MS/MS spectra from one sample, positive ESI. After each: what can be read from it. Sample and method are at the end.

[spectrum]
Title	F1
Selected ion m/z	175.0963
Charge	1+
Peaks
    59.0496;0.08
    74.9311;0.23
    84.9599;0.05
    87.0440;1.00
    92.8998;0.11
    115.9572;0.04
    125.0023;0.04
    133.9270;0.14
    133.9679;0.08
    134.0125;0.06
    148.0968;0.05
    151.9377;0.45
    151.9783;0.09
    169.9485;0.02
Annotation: Likely formula C8H14O4 ([M+H]+, ion C8H15O4+). Confidence 0.73. RT 7.6 min.
Possible structures for C8H14O4 [M+H]+ (probability): Fructone, CCOC(=O)CC1(C)OCCO1 0.18; propyl 1,4-dioxane-2-carboxylate, CCCOC(=O)C1COCCO1 0.13; propan-2-yl 1,4-dioxane-2-carboxylate, CC(C)OC(=O)C1COCCO1 0.04; none of these 0.65

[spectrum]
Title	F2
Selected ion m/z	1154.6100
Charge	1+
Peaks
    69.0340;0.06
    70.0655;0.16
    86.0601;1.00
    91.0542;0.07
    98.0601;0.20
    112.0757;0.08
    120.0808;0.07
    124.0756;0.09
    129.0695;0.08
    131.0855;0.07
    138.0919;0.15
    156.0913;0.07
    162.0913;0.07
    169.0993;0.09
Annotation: Small ions: 138.0919 C8H12NO+, 131.0855 C10H11+, 129.0695 C10H9+, 120.0808 C8H10N+, 91.0542 C7H7+, 86.0601 C4H8NO+, 70.0655 C4H8N+, 69.0340 C4H5O+. RT 8.0 min.

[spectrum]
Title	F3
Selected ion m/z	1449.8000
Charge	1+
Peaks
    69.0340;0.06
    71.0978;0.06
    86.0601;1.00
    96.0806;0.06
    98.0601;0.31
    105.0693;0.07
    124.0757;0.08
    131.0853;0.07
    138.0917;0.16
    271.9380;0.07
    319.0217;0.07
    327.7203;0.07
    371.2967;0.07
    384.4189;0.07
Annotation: Small ions: 138.0917 C8H12NO+, 131.0853 C10H11+, 105.0693 C8H9+, 96.0806 C6H10N+, 86.0601 C4H8NO+, 69.0340 C4H5O+. RT 8.0 min.

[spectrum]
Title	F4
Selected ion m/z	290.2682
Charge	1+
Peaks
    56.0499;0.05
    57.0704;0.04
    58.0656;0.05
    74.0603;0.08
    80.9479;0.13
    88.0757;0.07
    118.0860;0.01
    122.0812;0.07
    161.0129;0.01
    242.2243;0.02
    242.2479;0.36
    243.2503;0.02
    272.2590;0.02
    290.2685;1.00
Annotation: [M+H]+ of C16H35NO3; a weak lead is N,N-bis(2-hydroxyethyl)dodecan-1-amine oxide, CCCCCCCCCCCC[N+]([O-])(CCO)CCO or something close to it. Likely class: Organonitrogen compounds. Confidence 0.51. RT 8.2 min.
Possible structures for C16H35NO3 [M+H]+ (probability): N,N-bis(2-hydroxyethyl)dodecan-1-amine oxide, CCCCCCCCCCCC[N+]([O-])(CCO)CCO 0.30; none of these 0.70

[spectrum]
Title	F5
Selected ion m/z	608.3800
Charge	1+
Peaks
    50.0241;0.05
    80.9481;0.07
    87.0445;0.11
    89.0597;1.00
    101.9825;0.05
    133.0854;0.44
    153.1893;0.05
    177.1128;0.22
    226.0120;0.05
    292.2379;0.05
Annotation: Main product ions: 177.1128 C8H17O4+, 89.0597 C4H9O2+. [M+NH4]+ of C26H54O14; probably HO-PEG13-OH, OCCOCCOCCOCCOCCOCCOCCOCCOCCOCCOCCOCCOCCO or a near isomer. Likely class: Organooxygen compounds. Confidence 0.84. RT 8.8 min.
Possible structures for C26H54O14 [M+NH4]+ (probability): HO-PEG13-OH, OCCOCCOCCOCCOCCOCCOCCOCCOCCOCCOCCOCCOCCO 0.39; none of these 0.61

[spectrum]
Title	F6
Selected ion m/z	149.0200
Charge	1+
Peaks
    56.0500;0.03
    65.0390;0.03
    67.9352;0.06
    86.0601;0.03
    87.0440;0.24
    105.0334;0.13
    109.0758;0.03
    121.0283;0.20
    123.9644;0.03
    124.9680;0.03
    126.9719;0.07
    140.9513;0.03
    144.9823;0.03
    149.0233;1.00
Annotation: Small ions: 65.0390 C5H5+. RT 9.0 min.

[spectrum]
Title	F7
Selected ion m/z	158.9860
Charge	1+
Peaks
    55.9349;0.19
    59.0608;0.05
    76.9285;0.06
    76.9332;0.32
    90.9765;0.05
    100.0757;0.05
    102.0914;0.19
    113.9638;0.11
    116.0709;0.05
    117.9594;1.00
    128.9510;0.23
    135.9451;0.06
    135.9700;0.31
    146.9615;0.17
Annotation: Reads as inorganic or metal-containing ion. Confidence 0.80. RT 9.0 min.

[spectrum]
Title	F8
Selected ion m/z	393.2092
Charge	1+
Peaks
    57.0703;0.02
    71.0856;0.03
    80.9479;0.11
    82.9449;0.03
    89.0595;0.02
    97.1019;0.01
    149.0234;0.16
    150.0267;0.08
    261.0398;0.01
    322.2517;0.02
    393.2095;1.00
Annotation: Ion formula probably C16H34NaO9+. This ion alone may not settle the call. RT 9.1 min.

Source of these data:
Acquired on: Q Exactive
Run type: blank
Method: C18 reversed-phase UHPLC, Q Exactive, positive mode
Dataset: EMP 500 Metabolomics
